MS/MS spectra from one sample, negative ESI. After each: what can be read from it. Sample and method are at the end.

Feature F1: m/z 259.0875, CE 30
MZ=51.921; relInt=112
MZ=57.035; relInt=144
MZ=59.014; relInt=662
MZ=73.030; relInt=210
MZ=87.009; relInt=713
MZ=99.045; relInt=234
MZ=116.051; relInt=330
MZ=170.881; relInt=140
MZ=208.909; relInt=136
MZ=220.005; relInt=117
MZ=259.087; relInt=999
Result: Not annotated. The spectrum may be mixed. It comes off at 52 s.

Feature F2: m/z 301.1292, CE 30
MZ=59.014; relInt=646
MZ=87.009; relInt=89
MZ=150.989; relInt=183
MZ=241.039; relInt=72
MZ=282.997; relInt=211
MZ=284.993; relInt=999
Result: Tentative composition C14H21O7-. A better scan would help confirm this. The spectrum may be mixed. It comes off at 52 s.

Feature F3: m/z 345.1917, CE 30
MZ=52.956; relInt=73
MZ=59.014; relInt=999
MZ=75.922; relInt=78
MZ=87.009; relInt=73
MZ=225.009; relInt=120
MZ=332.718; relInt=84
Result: The ion is C17H29O7-. A better scan would help confirm this. The spectrum may be mixed. It comes off at 51 s.

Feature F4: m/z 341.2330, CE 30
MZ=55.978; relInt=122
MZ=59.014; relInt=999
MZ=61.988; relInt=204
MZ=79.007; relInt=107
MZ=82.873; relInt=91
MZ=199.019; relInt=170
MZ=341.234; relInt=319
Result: Tentative composition C19H33O5-. The spectrum may be mixed. It comes off at 51 s.

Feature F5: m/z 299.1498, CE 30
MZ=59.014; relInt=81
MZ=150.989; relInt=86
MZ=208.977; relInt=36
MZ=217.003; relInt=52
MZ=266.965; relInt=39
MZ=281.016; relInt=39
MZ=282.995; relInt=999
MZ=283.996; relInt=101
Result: The ion is C15H23O6-. This ion alone may not settle the call. The spectrum may be mixed. It comes off at 51 s.

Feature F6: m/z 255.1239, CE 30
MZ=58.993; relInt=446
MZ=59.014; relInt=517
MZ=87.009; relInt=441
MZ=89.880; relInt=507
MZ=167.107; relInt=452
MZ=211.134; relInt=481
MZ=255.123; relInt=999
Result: The ion is C13H19O5-. A better scan would help confirm this. The spectrum may be mixed. It comes off at 52 s.

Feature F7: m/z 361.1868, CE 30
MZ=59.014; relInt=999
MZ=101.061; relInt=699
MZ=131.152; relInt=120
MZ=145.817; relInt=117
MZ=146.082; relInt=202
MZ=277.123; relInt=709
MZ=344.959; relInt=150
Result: Tentative composition C17H29O8-. A better scan would help confirm this. The spectrum may be mixed. It comes off at 52 s.

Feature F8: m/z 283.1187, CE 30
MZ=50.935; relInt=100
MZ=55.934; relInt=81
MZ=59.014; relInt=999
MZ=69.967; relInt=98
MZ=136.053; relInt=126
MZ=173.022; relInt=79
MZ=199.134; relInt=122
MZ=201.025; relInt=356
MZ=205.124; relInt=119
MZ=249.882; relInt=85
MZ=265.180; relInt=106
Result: Tentative composition C14H19O6-. A better scan would help confirm this. The spectrum may be mixed. It comes off at 52 s.

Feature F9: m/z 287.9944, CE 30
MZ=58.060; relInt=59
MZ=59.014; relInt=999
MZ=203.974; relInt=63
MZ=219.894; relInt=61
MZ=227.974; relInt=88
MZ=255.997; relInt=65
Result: Candidate ion formulas, none certain: C10H8Cl2N3O3- (score 0.34, explains 67%); C6H11NO8PS- (score 0.10, explains 67%); C8H8N3O5P2- (score 0.08, explains 67%). It comes off at 52 s.

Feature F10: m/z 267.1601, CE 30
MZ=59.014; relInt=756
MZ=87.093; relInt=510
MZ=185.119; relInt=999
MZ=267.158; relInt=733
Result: The ion is C15H23O4-. A better scan would help confirm this. The spectrum may be mixed. It comes off at 51 s.

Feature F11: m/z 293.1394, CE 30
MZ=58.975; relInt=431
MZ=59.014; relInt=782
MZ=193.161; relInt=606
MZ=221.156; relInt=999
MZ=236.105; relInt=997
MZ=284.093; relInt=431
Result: Tentative composition C16H21O5-. The spectrum may be mixed. It comes off at 53 s.

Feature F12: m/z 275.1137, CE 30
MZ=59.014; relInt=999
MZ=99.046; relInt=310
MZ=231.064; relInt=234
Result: Tentative composition C12H19O7-. The spectrum may be mixed. It comes off at 52 s.

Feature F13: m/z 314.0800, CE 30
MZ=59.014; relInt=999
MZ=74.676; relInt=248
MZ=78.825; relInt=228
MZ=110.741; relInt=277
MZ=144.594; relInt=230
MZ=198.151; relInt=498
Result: Tentative composition C14H17ClNO5-. This ion alone may not settle the call. Much of the strong signal is not assigned to this ion. The spectrum may be mixed. It comes off at 51 s.

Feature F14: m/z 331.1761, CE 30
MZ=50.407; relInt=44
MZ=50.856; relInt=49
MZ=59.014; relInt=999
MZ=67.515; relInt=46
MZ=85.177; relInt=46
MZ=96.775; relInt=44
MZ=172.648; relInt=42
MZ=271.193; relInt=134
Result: Tentative composition C16H27O7-. The spectrum may be mixed. It comes off at 52 s.

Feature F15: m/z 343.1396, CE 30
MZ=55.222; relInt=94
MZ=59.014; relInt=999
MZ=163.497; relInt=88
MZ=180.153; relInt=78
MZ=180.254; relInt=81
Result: Tentative composition C16H23O8-. A better scan would help confirm this. The spectrum may be mixed. It comes off at 51 s.

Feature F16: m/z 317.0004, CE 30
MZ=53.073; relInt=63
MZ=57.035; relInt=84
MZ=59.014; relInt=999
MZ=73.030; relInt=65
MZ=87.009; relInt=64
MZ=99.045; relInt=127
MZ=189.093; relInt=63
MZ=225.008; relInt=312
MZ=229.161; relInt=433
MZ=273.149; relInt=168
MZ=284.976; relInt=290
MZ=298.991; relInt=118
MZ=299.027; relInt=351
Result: No annotation. The spectrum may be mixed. It comes off at 51 s.

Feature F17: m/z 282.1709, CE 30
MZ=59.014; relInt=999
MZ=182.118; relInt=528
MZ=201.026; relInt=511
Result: Tentative composition C15H24NO4-. A better scan would help confirm this. The spectrum may be mixed. It comes off at 51 s.

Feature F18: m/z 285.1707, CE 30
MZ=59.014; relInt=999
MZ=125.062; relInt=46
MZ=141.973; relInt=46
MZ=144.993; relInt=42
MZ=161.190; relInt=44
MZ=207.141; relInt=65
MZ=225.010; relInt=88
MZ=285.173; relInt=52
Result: The ion is C15H25O5-. A better scan would help confirm this. The spectrum may be mixed. It comes off at 51 s.

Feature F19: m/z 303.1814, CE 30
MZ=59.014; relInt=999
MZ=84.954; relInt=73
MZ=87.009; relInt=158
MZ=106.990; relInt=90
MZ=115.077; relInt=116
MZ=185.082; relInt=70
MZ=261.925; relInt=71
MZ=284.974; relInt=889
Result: Tentative composition C15H27O6-. The spectrum may be mixed. It comes off at 52 s.

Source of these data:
Sample origin: Caenorhabditis elegans
Instrument: Thermo Orbitrap ID-X Tribrid
Medium: NGM plates with OP50, 51 mM NaCl
Genotype: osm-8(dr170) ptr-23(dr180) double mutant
Material: whole worms (day 1 adults)
Method: negative mode lipidomics, C18
Time: day 1 adult
This injection: sample source: C.Elegans tissue
Title: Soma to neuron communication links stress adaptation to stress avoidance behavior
